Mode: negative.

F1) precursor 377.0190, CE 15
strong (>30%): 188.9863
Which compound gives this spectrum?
Reads as inorganic or metal-containing ion. Confidence 0.80.

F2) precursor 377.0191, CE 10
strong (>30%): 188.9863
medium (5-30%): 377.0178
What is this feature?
Reads as inorganic or metal-containing ion. Confidence 0.80.

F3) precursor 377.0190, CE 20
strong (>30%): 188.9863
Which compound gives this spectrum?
Reads as inorganic or metal-containing ion. Confidence 0.80.

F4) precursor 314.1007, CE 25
strong (>30%): 181.0619 [C8H9N2O3-] 166.0383 [C7H6N2O3-•]
medium (5-30%): 271.0938 [C11H15N2O6- loss of HNCO] 223.0726 [C10H11N2O4- loss of C2H5NO3] 179.0462 [C8H7N2O3-]
weak (<5%): 177.0338 165.0417 [C5H9O6-] 143.0461 113.0243
Best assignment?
Likely formula C12H17N3O7 ([M-H]-, ion C12H16N3O7-). Confidence 0.89.
Possible structures for C12H17N3O7 [M-H]- (probability): COC1C(O)C(CO)OC1n1cc(CC(N)=O)c(=O)[nH]c1=O 0.20 | not listed 0.80

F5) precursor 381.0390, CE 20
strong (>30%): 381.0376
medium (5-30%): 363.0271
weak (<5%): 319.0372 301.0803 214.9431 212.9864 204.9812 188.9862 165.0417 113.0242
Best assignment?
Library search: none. Ranked ion formulas (unconfirmed): C11H15ClN4O7P- 0.12. Mass differences fit H2O to 363.0271.

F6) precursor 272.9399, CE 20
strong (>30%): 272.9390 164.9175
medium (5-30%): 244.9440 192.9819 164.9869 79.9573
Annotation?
Reads as inorganic or metal-containing ion. Confidence 0.80.

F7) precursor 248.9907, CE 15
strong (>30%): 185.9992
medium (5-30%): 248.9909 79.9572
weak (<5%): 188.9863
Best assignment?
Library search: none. Ranked ion formulas (unconfirmed): C8H9O5S2- 0.59; C11H6ClN2OS- 0.17. If right, neutral C8H10O5S2, [M-H]-.

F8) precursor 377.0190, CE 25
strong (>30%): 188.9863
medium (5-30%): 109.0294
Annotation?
Reads as inorganic or metal-containing ion. Confidence 0.80.

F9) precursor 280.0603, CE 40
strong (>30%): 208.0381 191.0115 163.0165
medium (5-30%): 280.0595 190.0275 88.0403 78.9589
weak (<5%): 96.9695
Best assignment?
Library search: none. Ranked ion formulas (unconfirmed): C9H15NO7P- 0.53. If right, neutral C9H16NO7P, [M-H]-. Under C9H15NO7P-: fragments: 208.0381 C6H11NO5P-, 191.0115 C6H8O5P-, 190.0275 C6H9NO4P-, 163.0165 C5H8O4P-, 88.0403 C3H6NO2-, 78.9589 O3P-.

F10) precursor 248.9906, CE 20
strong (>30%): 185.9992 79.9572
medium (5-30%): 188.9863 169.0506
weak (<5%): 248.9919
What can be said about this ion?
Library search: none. Ranked ion formulas (unconfirmed): C8H9O5S2- 0.68. If right, neutral C8H10O5S2, [M-H]-. Under C8H9O5S2-: assigned ions: 188.9863 C6H5O5S-, 169.0506 C8H9O4-.

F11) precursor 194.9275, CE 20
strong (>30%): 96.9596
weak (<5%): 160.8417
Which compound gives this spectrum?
Reads as inorganic or metal-containing ion. Confidence 0.80.

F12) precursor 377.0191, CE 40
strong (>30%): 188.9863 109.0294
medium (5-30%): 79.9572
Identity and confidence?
Reads as inorganic or metal-containing ion. Confidence 0.80.

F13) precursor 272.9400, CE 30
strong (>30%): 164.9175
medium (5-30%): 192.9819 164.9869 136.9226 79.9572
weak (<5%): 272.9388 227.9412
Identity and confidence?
Reads as inorganic or metal-containing ion. Confidence 0.80.

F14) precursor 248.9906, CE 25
strong (>30%): 185.9992 [C7H6O4S-•] 79.9572
medium (5-30%): 169.0506 [C8H9O4- loss of OS2]
weak (<5%): 220.9994 188.9863 [C6H5O5S- loss of C2H4S] 169.0142 154.0271
Identity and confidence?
Ion formula probably C8H9O5S2-. Confidence 0.69.

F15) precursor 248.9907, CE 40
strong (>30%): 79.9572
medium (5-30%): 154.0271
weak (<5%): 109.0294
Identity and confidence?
Ion formula probably C8H9O5S2-. Confidence 0.69.

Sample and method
Study organism: Homo sapiens
Data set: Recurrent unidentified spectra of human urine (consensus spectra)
